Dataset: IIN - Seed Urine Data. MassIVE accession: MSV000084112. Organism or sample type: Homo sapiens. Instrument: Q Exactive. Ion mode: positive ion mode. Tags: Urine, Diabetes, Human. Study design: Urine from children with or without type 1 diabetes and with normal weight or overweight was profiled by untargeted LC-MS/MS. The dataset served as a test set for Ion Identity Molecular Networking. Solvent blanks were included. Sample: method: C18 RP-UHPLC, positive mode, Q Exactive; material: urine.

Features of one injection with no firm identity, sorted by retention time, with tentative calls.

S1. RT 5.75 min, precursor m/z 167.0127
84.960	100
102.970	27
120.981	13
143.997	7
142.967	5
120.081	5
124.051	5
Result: Reads as inorganic or metal-containing ion. Estimated probability 0.80.

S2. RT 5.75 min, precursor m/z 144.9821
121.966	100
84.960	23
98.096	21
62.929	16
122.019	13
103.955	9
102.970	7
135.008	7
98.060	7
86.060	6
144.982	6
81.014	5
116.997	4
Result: Reads as inorganic or metal-containing ion. Estimated probability 0.80.

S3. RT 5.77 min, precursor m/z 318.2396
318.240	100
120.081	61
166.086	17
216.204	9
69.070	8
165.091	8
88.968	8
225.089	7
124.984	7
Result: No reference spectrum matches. No confident formula. By mass alone: 69.070 C5H9+.
